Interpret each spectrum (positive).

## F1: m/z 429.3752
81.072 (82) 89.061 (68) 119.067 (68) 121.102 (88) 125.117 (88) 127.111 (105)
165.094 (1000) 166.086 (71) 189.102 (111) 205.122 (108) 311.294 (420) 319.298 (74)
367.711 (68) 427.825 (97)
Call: Ion formula probably C29H49O2+. A better scan would help confirm this. Much of the strong signal is not assigned to this ion. tR 487 s.

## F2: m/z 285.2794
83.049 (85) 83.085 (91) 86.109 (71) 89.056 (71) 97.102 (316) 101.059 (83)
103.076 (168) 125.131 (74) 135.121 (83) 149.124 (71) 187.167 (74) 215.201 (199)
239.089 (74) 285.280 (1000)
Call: Ion C18H37O2+, likely [M+H]+ of C18H36O2; structure open. Estimated probability 0.86. tR 490 s.
Possible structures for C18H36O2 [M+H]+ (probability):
- stearic acid, CCCCCCCCCCCCCCCCCC(=O)O (0.29)
- Palmityl acetate, CCCCCCCCCCCCCCCCOC(C)=O (0.08)
- pentyl tridecanoate, CCCCCCCCCCCCC(=O)OCCCCC (0.06)
- octadec-9-ene-1,17-diol, CC(O)CCCCCCC=CCCCCCCCCO (0.03)
- something else (0.54)

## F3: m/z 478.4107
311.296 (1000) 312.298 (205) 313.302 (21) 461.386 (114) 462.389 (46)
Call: Composition C26H56NO6+; not identified further. Much of the strong signal is not assigned to this ion. tR 491 s.

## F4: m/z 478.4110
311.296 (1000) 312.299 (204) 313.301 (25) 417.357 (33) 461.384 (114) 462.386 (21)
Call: Composition C26H56NO6+; not identified further. Much of the strong signal is not assigned to this ion. tR 492 s.

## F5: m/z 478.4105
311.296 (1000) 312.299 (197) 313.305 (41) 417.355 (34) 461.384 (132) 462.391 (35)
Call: Composition C26H56NO6+; not identified further. Much of the strong signal is not assigned to this ion. tR 493 s.

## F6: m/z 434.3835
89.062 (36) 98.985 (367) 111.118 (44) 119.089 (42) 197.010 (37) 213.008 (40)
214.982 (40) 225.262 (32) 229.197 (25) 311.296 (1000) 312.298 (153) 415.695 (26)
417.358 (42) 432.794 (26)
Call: Composition C24H52NO5+; not identified further. Much of the strong signal is not assigned to this ion. tR 495 s.

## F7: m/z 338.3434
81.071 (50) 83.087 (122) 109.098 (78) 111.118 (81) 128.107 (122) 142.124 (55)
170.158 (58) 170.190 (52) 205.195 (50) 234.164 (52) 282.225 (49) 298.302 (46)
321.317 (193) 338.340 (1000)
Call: Composition C22H44NO+; not identified further. A better scan would help confirm this. tR 500 s.

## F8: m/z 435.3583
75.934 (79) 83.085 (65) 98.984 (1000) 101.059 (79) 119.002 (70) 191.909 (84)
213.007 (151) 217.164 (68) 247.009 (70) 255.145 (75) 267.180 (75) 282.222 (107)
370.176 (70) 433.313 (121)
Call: Tentatively Tris(2-ethylhexyl)phosphate, CCCCC(CC)COP(=O)(OCC(CC)CCCC)OCC(CC)CCCC or a related isomer (C24H51O4P, [M+H]+). Class: Organic phosphoric acids and derivatives. Estimated probability 0.56. tR 501 s.
Possible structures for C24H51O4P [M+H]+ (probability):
- Tris(2-ethylhexyl)phosphate, CCCCC(CC)COP(=O)(OCC(CC)CCCC)OCC(CC)CCCC (0.35)
- something else (0.65)

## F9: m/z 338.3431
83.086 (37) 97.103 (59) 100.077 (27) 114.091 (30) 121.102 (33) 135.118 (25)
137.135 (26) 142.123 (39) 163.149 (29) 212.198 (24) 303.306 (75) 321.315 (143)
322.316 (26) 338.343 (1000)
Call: Composition C22H44NO+; not identified further. A better scan would help confirm this. tR 502 s.

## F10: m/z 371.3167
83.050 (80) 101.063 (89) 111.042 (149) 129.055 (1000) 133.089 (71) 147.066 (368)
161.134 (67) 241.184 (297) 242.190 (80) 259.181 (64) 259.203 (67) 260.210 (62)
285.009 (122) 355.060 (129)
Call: Composition C22H43O4+; not identified further. A better scan would help confirm this. tR 502 s.

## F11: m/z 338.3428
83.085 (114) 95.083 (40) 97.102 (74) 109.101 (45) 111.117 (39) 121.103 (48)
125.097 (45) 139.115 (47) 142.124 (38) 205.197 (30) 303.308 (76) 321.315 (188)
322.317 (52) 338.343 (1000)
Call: Ion C22H44NO+, likely [M+H]+ of C22H43NO; structure open. tR 503 s.

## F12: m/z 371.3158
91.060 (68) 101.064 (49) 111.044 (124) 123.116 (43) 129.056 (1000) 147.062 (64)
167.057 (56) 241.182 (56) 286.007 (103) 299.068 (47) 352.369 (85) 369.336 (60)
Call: Composition C22H43O4+; not identified further. A better scan would help confirm this. Much of the strong signal is not assigned to this ion. tR 503 s.

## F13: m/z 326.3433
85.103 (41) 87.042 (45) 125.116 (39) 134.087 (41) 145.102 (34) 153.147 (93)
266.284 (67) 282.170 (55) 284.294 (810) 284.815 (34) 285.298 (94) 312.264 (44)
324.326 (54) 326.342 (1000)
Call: Composition C21H44NO+; not identified further. A better scan would help confirm this. Estimated probability 0.91. tR 506 s.
Possible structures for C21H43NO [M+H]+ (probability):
- N-propan-2-yloctadecanamide, CCCCCCCCCCCCCCCCCC(=O)NC(C)C (0.10)
- 16-methyl-N-propan-2-ylheptadecanamide, CC(C)CCCCCCCCCCCCCCC(=O)NC(C)C (0.05)
- something else (0.85)

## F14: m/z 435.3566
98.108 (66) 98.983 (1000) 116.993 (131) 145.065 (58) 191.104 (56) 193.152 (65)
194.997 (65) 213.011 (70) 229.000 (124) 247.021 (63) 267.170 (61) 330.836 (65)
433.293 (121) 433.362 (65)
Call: Fragment formulas: 267.170 C12H28O4P+, 98.983 H4O4P+. [M+H]+ of C24H51O4P; best candidate, uncertain: Tris(2-ethylhexyl)phosphate, CCCCC(CC)COP(=O)(OCC(CC)CCCC)OCC(CC)CCCC. Estimated probability 0.62. tR 508 s.
Possible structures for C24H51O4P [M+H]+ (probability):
- Tris(2-ethylhexyl)phosphate, CCCCC(CC)COP(=O)(OCC(CC)CCCC)OCC(CC)CCCC (0.62)
- dodecyl dihexyl phosphate, CCCCCCCCCCCCOP(=O)(OCCCCCC)OCCCCCC (0.08)
- trioctyl phosphate, CCCCCCCCOP(=O)(OCCCCCCCC)OCCCCCCCC (0.06)
- didodecyl hydrogen phosphate, CCCCCCCCCCCCOP(=O)(O)OCCCCCCCCCCCC (0.03)
- something else (0.21)

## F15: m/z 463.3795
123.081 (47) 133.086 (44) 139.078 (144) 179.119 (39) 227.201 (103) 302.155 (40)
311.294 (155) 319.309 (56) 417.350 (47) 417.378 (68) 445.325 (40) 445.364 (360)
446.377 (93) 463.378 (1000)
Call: Ion formula probably C29H51O4+. Estimated probability 0.59. tR 510 s.

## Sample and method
Source: Homo sapiens
MS platform: maXis
Study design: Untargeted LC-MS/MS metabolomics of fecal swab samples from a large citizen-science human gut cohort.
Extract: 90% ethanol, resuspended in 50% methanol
Material: feces
Clinical group: healthy
Data set: AmericanGut3K dataset
MassIVE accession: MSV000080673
